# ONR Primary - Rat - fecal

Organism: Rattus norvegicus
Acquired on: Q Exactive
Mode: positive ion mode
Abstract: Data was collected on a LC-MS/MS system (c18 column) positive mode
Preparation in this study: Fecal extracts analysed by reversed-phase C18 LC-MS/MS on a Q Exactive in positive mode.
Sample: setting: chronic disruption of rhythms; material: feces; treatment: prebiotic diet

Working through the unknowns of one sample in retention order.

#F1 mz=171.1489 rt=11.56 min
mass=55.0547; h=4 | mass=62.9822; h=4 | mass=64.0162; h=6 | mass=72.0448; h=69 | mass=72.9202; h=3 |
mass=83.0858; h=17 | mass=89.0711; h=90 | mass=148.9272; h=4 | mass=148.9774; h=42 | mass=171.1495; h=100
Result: Likely formula C9H18N2O ([M+H]+, ion C9H19N2O+).
Peak formulas, by exact mass: 55.0547 C4H7+; 72.0448 C3H6NO+; 83.0858 C6H11+; 89.0711 C3H9N2O+; 171.1495 C9H19N2O+ (precursor)
Candidates for C9H18N2O [M+H]+, with the chance of each: 3-Cyclohexyl-1,1-dimethylurea, CN(C)C(=O)NC1CCCCC1: 28%; other: 72%

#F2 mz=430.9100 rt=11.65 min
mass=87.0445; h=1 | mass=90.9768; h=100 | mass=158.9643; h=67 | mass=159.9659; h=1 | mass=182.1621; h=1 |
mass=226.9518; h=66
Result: Likely inorganic or metal-containing ion.

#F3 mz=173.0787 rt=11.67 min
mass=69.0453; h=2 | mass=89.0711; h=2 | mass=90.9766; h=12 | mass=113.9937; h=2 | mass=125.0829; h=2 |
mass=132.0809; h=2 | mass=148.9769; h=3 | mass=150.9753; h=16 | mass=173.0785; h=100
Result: Best ion formula, uncertain: C6H14NaO4+. The call may need more than this one scan.

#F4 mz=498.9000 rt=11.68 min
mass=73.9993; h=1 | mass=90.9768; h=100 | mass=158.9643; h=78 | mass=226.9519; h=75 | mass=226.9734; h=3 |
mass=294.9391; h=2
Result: Likely salt cluster ion: C7H3O10F6Na6+.

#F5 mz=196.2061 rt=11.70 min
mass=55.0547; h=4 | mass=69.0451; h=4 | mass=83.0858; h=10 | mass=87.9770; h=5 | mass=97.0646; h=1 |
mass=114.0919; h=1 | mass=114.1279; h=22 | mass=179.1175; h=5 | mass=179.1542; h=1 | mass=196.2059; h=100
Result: [M+H]+ of C13H25N, probably N,N-Dicyclohexylmethylamine, CN(C1CCCCC1)C1CCCCC1. Likely class: Organonitrogen compounds. A better scan would help confirm this.
Peak formulas, by exact mass: 55.0547 C4H7+; 83.0858 C6H11+ from *C1CCCCC1; 114.1279 C7H16N+ from *N(C)C1CCCCC1; 196.2059 C13H26N+ (precursor)
Candidates for C13H25N [M+H]+, with the chance of each: N,N-Dicyclohexylmethylamine, CN(C1CCCCC1)C1CCCCC1: 74%; N-hept-6-enylcyclohexanamine, C=CCCCCCNC1CCCCC1: 8%; other: 18%

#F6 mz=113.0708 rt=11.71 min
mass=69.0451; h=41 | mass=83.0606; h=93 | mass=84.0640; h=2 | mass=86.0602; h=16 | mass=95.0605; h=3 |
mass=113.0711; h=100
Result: Likely formula C5H8N2O ([M+H]+, ion C5H9N2O+).
Peak formulas, by exact mass: 69.0451 C3H5N2+; 83.0606 C4H7N2+; 86.0602 C4H8NO+; 113.0711 C5H9N2O+ (precursor)

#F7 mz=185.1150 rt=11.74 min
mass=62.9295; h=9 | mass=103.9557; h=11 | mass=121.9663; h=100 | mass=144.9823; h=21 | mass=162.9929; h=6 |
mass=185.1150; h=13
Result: Likely inorganic or metal-containing ion.

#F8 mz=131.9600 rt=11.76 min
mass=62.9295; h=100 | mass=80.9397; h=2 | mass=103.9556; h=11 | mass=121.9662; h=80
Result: Likely inorganic or metal-containing ion.

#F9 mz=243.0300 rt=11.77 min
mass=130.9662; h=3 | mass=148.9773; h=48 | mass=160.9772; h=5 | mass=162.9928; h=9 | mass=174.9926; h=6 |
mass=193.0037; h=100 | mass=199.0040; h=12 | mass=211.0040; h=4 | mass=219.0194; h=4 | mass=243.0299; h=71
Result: Likely metal adduct ion.

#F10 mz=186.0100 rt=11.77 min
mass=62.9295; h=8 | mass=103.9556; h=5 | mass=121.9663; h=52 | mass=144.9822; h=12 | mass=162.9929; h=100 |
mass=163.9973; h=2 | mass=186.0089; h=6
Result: Likely inorganic or metal-containing ion.

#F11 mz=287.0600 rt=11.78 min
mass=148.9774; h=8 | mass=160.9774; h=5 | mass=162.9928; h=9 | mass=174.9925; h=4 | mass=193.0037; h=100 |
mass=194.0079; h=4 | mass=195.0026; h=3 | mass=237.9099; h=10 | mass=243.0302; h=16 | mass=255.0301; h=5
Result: Likely iron adduct ion: FeC14H17NO2+.

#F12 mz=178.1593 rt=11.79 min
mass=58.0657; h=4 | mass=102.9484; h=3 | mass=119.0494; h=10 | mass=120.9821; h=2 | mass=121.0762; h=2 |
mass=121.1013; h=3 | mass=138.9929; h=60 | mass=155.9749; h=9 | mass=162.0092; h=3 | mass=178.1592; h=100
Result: Best ion formula, uncertain: C12H20N+. This ion alone may not settle the call.

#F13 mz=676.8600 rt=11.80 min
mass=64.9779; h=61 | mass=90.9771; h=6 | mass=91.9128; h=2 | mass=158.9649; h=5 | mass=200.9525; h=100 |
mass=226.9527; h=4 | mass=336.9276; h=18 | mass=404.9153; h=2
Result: Likely inorganic or metal-containing ion.

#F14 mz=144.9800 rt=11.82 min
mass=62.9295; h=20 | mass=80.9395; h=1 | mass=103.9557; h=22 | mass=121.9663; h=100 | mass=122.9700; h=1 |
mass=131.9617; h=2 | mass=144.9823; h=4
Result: Likely inorganic or metal-containing ion. A better scan would help confirm this.

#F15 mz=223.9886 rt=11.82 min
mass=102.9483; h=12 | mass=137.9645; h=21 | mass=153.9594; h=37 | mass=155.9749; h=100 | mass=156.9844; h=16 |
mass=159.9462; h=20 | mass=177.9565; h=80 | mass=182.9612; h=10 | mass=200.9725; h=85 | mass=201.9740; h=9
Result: Likely inorganic or metal-containing ion.

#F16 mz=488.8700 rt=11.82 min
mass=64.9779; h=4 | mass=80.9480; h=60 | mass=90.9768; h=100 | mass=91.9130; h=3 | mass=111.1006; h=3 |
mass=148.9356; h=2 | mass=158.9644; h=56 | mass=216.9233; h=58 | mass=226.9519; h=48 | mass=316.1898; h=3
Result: Likely inorganic or metal-containing ion.

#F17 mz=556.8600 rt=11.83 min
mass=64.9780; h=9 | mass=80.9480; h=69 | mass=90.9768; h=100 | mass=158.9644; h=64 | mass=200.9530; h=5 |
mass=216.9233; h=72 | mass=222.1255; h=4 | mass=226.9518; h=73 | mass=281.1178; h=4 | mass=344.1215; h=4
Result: Likely inorganic or metal-containing ion.

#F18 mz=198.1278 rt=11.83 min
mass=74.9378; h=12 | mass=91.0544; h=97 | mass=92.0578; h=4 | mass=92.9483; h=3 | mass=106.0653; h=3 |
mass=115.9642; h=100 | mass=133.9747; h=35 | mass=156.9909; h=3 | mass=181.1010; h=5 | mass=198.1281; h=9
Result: Composition C14H16N+; not identified further. Much of the strong signal is not assigned to this ion.

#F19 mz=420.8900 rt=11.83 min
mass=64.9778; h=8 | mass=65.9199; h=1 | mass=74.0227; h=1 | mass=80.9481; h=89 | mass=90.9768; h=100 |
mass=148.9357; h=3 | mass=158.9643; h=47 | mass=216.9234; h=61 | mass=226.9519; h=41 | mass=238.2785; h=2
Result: Likely inorganic or metal-containing ion.

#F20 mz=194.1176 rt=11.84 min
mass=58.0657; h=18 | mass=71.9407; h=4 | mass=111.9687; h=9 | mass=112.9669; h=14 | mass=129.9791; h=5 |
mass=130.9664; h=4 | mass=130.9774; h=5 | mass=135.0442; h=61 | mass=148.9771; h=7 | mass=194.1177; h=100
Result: Likely formula C11H16NO2 ([M]+, ion C11H16NO2+).
Peak formulas, by exact mass: 58.0657 C3H8N+; 135.0442 C8H7O2+; 194.1177 C11H16NO2+ (precursor)
Candidates for C11H16NO2 [M]+, with the chance of each: (4-carboxyphenyl)methyl-trimethylazanium, C[N+](C)(C)Cc1ccc(C(=O)O)cc1: 33%; other: 67%

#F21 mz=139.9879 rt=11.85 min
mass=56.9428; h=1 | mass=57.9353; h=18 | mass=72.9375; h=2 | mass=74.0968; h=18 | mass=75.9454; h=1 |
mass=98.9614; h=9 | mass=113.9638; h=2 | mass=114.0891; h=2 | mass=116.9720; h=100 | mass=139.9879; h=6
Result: Likely inorganic or metal-containing ion. A better scan would help confirm this.

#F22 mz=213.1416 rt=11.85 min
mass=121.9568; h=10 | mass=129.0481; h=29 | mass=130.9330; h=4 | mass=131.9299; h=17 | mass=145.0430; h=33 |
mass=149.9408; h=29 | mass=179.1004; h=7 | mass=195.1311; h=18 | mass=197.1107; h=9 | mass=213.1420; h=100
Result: Losses from the precursor: H2O to 195.1311. No confident formula. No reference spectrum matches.

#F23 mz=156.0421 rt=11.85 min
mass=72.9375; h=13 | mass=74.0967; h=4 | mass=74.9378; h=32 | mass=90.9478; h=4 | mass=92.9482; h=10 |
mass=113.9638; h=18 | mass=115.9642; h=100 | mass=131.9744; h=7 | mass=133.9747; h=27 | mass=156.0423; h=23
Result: Likely inorganic or metal-containing ion.

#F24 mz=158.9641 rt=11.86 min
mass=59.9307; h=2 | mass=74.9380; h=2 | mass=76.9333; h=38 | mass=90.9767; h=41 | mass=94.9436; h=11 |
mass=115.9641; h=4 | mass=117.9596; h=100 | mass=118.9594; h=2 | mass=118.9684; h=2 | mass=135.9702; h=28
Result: Likely inorganic or metal-containing ion.

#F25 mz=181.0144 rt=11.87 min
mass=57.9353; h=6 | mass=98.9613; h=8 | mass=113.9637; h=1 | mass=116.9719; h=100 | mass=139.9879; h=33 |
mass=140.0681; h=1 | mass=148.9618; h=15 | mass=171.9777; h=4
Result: Likely inorganic or metal-containing ion.

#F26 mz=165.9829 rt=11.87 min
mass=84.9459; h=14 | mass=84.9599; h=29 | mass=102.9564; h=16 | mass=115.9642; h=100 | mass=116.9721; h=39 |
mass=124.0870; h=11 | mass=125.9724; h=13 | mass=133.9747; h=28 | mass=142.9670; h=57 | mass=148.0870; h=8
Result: Likely inorganic or metal-containing ion.

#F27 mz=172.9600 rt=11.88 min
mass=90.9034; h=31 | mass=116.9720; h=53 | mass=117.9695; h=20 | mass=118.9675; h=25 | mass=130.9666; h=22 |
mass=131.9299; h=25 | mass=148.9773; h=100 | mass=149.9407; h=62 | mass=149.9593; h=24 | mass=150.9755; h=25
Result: Likely inorganic or metal-containing ion.

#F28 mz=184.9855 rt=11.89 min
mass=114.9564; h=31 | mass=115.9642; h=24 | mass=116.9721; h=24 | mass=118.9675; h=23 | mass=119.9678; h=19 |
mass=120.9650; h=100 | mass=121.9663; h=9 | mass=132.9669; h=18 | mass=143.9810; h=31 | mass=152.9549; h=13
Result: Likely inorganic or metal-containing ion.

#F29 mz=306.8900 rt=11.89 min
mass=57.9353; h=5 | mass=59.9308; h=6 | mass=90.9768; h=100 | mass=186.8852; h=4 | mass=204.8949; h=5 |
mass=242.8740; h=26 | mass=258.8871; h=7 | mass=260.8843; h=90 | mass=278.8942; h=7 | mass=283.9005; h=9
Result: Likely inorganic or metal-containing ion.

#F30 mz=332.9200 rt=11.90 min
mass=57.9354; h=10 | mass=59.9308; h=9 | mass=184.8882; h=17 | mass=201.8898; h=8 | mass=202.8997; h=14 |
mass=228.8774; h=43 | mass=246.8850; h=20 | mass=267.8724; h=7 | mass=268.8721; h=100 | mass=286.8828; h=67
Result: Likely inorganic or metal-containing ion.
